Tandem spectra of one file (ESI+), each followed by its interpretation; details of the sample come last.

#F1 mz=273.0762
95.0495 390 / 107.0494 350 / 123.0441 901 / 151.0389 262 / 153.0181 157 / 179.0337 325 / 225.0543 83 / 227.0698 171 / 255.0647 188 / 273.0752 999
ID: Tentatively BIDD:ER0071, O=C1c2c(O)cc(O)cc2OCC1c1ccc(O)cc1 (C15H12O5, [M+H]+). Likely class: Isoflavonoids. (p = 0.52). It comes off at 2.6 min.
Structure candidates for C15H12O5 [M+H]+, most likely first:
- BIDD:ER0071, O=C1c2c(O)cc(O)cc2OCC1c1ccc(O)cc1: 0.52
- 6-Hydroxydihydrodaidzein, O=C1c2cc(O)c(O)cc2OCC1c1ccc(O)cc1: 0.18
- 8-Hydroxydihydrodaidzein, O=C1c2ccc(O)c(O)c2OCC1c1ccc(O)cc1: 0.05
- 7,8-dihydroxy-3-(4-hydroxyphenyl)-3,4-dihydrochromen-2-one, O=C1Oc2c(ccc(O)c2O)CC1c1ccc(O)cc1: 0.04
- none of these: 0.21
Peak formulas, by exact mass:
- 273.0752: C15H13O5+ precursor
- 255.0647: C15H11O4+ (H2O lost)
- 227.0698: C14H11O3+ (CH2O2 lost)
- 225.0543: C14H9O3+ (CH4O2 lost)
- 179.0337: C9H7O4+ (C6H6O lost)
- 153.0181: C7H5O4+
- 151.0389: C8H7O3+
- 123.0441: C7H7O2+
- 107.0494: C7H7O+
- 95.0495: C6H7O+

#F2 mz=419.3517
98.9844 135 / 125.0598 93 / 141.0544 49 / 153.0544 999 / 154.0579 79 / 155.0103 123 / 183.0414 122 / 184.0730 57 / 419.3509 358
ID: Ion formula probably C27H47O3+. Likely class: Prenol lipids. (p = 0.67). It comes off at 3.8 min.
Peak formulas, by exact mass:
- 419.3509: C27H47O3+ precursor
- 153.0544: C8H9O3+
- 141.0544: C7H9O3+
- 125.0598: C7H9O2+

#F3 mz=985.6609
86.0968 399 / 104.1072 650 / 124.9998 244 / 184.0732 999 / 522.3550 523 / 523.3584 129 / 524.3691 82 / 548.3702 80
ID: Low-mass fragments fit 104.1072 C5H14NO+, 86.0968 C5H12N+. Formula: undetermined. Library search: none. It comes off at 3.0 min.

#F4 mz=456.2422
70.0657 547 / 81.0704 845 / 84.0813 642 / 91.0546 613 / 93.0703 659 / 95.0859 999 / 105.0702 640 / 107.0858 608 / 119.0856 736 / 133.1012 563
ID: Composition C23H38NO6S+; not identified further. A better scan would help confirm this. (p = 0.91). It comes off at 2.6 min.
Peak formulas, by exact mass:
- 133.1012: C10H13+
- 119.0856: C9H11+
- 107.0858: C8H11+
- 105.0702: C8H9+
- 95.0859: C7H11+
- 93.0703: C7H9+
- 91.0546: C7H7+
- 84.0813: C5H10N+
- 81.0704: C6H9+
- 70.0657: C4H8N+

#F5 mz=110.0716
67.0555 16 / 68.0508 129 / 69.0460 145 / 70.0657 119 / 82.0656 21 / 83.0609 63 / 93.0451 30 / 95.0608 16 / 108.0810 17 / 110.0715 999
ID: Composition C5H8N3+; not identified further. A better scan would help confirm this. It comes off at 4.7 min.

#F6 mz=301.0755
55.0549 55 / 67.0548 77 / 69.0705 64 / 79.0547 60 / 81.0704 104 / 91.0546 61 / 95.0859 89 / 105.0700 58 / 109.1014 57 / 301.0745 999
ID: Low-mass fragments fit 109.1014 C8H13+, 105.0700 C8H9+, 95.0859 C7H11+, 91.0546 C7H7+, 81.0704 C6H9+, 79.0547 C6H7+, 69.0705 C5H9+, 67.0548 C5H7+, 55.0549 C4H7+. Tentative formulas, best first: C14H13N4O2S+ (87% of fragment height). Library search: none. It comes off at 2.7 min.

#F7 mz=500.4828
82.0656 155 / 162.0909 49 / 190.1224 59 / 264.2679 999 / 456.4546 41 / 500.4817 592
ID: Composition C34H62NO+; not identified further. It comes off at 4.2 min.

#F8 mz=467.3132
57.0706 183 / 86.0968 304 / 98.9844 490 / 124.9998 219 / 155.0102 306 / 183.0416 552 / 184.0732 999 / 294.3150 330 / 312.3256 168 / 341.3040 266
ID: Low-mass fragments fit 86.0968 C5H12N+, 57.0706 C4H9+. Formula: undetermined. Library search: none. It comes off at 3.7 min.

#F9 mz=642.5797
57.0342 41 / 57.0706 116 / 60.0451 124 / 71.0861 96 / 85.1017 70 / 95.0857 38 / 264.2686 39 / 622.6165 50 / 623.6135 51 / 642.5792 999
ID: C40H77NNaO3+; most likely C40H77NO3 as [M+Na]+. No structure assigned. (p = 0.81). It comes off at 4.9 min.
Peak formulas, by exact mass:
- 642.5792: C40H77NNaO3+ precursor
- 264.2686: C18H34N+
- 95.0857: C7H11+
- 85.1017: C6H13+
- 71.0861: C5H11+
- 60.0451: C2H6NO+
- 57.0706: C4H9+
- 57.0342: C3H5O+

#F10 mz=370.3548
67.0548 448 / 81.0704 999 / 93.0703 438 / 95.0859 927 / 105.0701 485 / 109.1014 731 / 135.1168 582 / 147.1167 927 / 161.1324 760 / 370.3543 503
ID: Composition C27H45+; not identified further. Likely class: Steroids and steroid derivatives. The selected precursor is its M+1 isotope peak. (p = 0.98). It comes off at 3.8 min.

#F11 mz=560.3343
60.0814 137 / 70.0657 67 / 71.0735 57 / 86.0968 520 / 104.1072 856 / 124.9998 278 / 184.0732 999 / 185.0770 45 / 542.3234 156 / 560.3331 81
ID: C28H51NO8P+; most likely C28H50NO8P as [M+H]+. No structure assigned. Likely class: Glycerophospholipids. (p = 0.99). It comes off at 2.8 min.
Peak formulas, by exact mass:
- 560.3331: C28H51NO8P+ precursor
- 542.3234: C28H49NO7P+ (H2O lost)
- 184.0732: C5H15NO4P+
- 124.9998: C2H6O4P+
- 104.1072: C5H14NO+
- 86.0968: C5H12N+
- 70.0657: C4H8N+
- 60.0814: C3H10N+

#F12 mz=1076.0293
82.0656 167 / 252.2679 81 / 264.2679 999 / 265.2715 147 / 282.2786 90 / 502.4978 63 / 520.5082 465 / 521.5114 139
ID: Composition C68H135N2O6+; not identified further. It comes off at 4.1 min.

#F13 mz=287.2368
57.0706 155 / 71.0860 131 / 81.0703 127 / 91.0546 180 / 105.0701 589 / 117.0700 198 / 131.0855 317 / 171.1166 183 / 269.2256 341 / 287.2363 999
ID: C20H31O+; most likely C20H32O2 as [M+H-H2O]+. No structure assigned. (p = 0.85). It comes off at 3.5 min.
Peak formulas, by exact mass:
- 287.2363: C20H31O+ precursor
- 171.1166: C13H15+
- 131.0855: C10H11+
- 117.0700: C9H9+
- 105.0701: C8H9+
- 91.0546: C7H7+
- 81.0703: C6H9+
- 71.0860: C5H11+
- 57.0706: C4H9+

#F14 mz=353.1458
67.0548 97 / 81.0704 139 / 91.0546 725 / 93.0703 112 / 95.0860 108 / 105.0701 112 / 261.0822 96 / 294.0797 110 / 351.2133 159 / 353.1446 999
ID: Composition C25H22P+; not identified further. It comes off at 2.7 min.

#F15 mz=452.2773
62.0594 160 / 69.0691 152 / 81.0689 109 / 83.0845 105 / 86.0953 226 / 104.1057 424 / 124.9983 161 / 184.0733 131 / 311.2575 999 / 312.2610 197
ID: Composition C21H43NO7P+; not identified further. A better scan would help confirm this. (p = 0.98). It comes off at 2.8 min.
Peak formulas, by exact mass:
- 311.2575: C19H35O3+
- 184.0733: C5H15NO4P+
- 69.0691: C5H9+
- 62.0594: C2H8NO+

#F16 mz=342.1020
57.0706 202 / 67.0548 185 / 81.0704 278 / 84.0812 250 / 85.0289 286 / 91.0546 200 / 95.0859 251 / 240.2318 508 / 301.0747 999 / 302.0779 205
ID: Low-mass fragments fit 95.0859 C7H11+, 91.0546 C7H7+, 85.0289 C4H5O2+, 84.0812 C5H10N+, 81.0704 C6H9+, 67.0548 C5H7+, 57.0706 C4H9+. Formula: undetermined. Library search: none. It comes off at 2.7 min.

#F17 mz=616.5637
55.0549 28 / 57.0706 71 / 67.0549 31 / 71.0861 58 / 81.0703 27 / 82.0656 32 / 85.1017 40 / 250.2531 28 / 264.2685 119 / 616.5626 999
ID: Ion formula probably C38H75NNaO3+. (p = 0.54). It comes off at 4.6 min.
Peak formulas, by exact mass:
- 616.5626: C38H75NNaO3+ precursor
- 264.2685: C18H34N+
- 250.2531: C17H32N+
- 85.1017: C6H13+
- 82.0656: C5H8N+
- 81.0703: C6H9+
- 71.0861: C5H11+
- 67.0549: C5H7+
- 57.0706: C4H9+
- 55.0549: C4H7+

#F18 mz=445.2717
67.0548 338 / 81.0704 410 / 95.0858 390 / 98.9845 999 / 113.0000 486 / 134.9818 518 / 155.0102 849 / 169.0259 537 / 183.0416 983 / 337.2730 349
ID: Ion formula probably C23H42O6P+. Another ion of the same compound would help confirm this. (p = 0.74). It comes off at 3.4 min.
Peak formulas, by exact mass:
- 337.2730: C21H37O3+
- 183.0416: C5H12O5P+
- 169.0259: C4H10O5P+
- 155.0102: C3H8O5P+
- 113.0000: CH6O4P+
- 98.9845: H4O4P+
- 95.0858: C7H11+
- 81.0704: C6H9+
- 67.0548: C5H7+

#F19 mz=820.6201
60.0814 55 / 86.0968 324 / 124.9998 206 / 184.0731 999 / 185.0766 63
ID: Probably PC O-40:6, C48H86NO7P, as [M+H]+. (p = 0.75). It comes off at 4.4 min.
Peak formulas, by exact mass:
- 184.0731: C5H15NO4P+
- 124.9998: C2H6O4P+
- 86.0968: C5H12N+
- 60.0814: C3H10N+

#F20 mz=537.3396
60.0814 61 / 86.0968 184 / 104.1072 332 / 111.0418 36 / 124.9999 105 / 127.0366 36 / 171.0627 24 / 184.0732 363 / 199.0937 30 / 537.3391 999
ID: Low-mass fragments fit 104.1072 C5H14NO+, 86.0968 C5H12N+, 60.0814 C3H10N+. Formula: undetermined. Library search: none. It comes off at 3.0 min.

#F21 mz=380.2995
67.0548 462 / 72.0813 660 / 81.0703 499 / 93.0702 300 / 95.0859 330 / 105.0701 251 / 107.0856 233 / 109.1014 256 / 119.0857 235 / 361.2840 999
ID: Ion formula probably C22H39N2O3+. The selected precursor is its M+1 isotope peak. (p = 0.59). It comes off at 2.6 min.

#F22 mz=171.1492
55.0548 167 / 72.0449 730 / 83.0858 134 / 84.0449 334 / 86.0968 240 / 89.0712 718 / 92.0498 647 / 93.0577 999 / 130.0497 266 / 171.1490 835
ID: C9H19N2O+; most likely C9H18N2O as [M+H]+. No structure assigned. (p = 0.89). It comes off at 4.1 min.
Structure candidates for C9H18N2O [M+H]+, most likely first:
- 3-Cyclohexyl-1,1-dimethylurea, CN(C)C(=O)NC1CCCCC1: 0.32
- none of these: 0.68
Peak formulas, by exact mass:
- 171.1490: C9H19N2O+ precursor
- 93.0577: C6H7N+•
- 92.0498: C6H6N+ (C3H13NO lost)
- 89.0712: C3H9N2O+ (C6H10 lost)
- 86.0968: C5H12N+ (C4H7NO lost)
- 84.0449: C4H6NO+ (C5H13N lost)
- 83.0858: C6H11+ (C3H8N2O lost)
- 72.0449: C3H6NO+ (C6H13N lost)
- 55.0548: C4H7+

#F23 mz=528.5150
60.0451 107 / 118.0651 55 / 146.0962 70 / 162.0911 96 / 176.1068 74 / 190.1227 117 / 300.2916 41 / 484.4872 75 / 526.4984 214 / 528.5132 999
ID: Tentative formulas, best first: C36H66NO+ (80% of fragment height). Top candidate: [M+H]+ of C36H65NO. Under C36H66NO+: fragment formulas: 484.4872 C34H62N+, 190.1227 C12H16NO+, 176.1068 C11H14NO+, 162.0911 C10H12NO+, 146.0962 C10H12N+, 118.0651 C8H8N+, 60.0451 C2H6NO+. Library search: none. It comes off at 4.8 min.

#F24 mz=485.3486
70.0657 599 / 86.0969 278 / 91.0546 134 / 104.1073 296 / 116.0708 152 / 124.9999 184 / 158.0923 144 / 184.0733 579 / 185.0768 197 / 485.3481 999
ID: Low-mass fragments fit 158.0923 C6H12N3O2+, 116.0708 C5H10NO2+, 104.1073 C5H14NO+, 91.0546 C7H7+, 86.0969 C5H12N+, 70.0657 C4H8N+. Formula: undetermined. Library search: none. It comes off at 2.9 min.

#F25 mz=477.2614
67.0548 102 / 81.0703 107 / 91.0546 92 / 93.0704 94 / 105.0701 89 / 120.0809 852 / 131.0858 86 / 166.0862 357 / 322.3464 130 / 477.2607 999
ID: Low-mass fragments fit 131.0858 C10H11+, 120.0809 C8H10N+, 105.0701 C8H9+, 93.0704 C7H9+, 91.0546 C7H7+, 81.0703 C6H9+, 67.0548 C5H7+. Formula: undetermined. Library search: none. It comes off at 3.2 min.

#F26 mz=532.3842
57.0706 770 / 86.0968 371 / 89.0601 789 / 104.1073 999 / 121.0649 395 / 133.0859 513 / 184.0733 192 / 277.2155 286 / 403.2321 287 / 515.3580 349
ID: Ion formula probably C28H54NO8+. (p = 0.87). It comes off at 3.0 min.
Peak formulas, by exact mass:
- 515.3580: C28H51O8+ (NH3 lost)
- 403.2321: C20H35O8+
- 184.0733: C9H12O4+•
- 121.0649: C8H9O+
- 57.0706: C4H9+

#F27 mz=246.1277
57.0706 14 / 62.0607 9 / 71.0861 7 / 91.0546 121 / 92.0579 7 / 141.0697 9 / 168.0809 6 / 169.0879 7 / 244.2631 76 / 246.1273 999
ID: Ion formula probably C18H16N+. (p = 0.70). It comes off at 2.8 min.
Peak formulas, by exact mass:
- 246.1273: C18H16N+ precursor
- 168.0809: C12H10N+ (C6H6 lost)
- 141.0697: C11H9+
- 91.0546: C7H7+
- 57.0706: C4H9+

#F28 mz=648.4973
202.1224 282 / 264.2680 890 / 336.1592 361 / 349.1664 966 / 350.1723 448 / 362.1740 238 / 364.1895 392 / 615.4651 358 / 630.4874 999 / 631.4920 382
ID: Ion formula probably C42H66NO4+. (p = 0.57). It comes off at 4.0 min.
Peak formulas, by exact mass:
- 630.4874: C42H64NO3+ (H2O lost)
- 615.4651: C41H61NO3+•
- 336.1592: C21H22NO3+
- 264.2680: C18H34N+
- 202.1224: C13H16NO+

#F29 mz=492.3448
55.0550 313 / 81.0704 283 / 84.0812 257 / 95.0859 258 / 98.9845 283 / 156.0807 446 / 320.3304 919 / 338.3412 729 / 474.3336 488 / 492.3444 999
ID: Probably LPE O-20:2, C25H50NO6P, as [M+H]+. (p = 0.89). It comes off at 3.1 min.
Peak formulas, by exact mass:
- 492.3444: C25H51NO6P+ precursor
- 474.3336: C25H49NO5P+ (H2O lost)
- 338.3412: C22H44NO+
- 320.3304: C22H42N+
- 156.0807: C11H10N+
- 98.9845: H4O4P+
- 95.0859: C7H11+
- 84.0812: C5H10N+
- 81.0704: C6H9+
- 55.0550: C4H7+

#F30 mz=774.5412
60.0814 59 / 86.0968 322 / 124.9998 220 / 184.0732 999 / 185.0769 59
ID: Ion formula probably C45H77NO7P+. Likely class: Glycerophospholipids. A better scan would help confirm this. (p = 0.84). It comes off at 4.7 min.
Peak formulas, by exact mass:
- 184.0732: C5H15NO4P+
- 124.9998: C2H6O4P+
- 86.0968: C5H12N+
- 60.0814: C3H10N+

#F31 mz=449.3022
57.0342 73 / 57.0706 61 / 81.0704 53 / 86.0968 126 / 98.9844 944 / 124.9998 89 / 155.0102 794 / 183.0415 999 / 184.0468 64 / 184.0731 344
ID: Low-mass fragments fit 86.0968 C5H12N+, 81.0704 C6H9+, 57.0706 C4H9+, 57.0342 C3H5O+. Formula: undetermined. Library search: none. It comes off at 3.7 min.

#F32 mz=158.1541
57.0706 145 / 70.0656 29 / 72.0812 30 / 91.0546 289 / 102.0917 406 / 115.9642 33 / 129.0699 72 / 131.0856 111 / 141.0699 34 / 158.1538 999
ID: C9H20NO+; most likely C9H19NO as [M+H]+. No structure assigned. (p = 0.82). It comes off at 2.7 min.
Peak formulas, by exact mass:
- 158.1538: C9H20NO+ precursor
- 102.0917: C5H12NO+ (C4H8 lost)
- 72.0812: C4H10N+ (C5H10O lost)
- 70.0656: C4H8N+ (C5H12O lost)
- 57.0706: C4H9+

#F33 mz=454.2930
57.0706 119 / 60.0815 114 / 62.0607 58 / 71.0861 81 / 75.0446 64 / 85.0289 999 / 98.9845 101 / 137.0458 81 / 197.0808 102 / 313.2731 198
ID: Probably LPE 16:0, C21H44NO7P, as [M+H]+. (p = 0.89). It comes off at 3.2 min.
Peak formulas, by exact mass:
- 313.2731: C19H37O3+
- 197.0808: C10H13O4+
- 98.9845: H4O4P+
- 85.0289: C4H5O2+
- 75.0446: C3H7O2+
- 71.0861: C5H11+
- 62.0607: C2H8NO+
- 60.0815: C3H10N+
- 57.0706: C4H9+

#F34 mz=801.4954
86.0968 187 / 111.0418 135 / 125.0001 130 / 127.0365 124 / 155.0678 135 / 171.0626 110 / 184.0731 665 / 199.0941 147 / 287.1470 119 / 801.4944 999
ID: Low-mass fragments fit 86.0968 C5H12N+. Formula: undetermined. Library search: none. It comes off at 3.0 min.

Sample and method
Organism or sample type: Mus musculus
Mass spectrometer: Q Exactive Plus
Intestine segment position: B
Health: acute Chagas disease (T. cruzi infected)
Time: 10 days of treatment
Treatment: vehicle
Material: large intestine tissue
Dataset: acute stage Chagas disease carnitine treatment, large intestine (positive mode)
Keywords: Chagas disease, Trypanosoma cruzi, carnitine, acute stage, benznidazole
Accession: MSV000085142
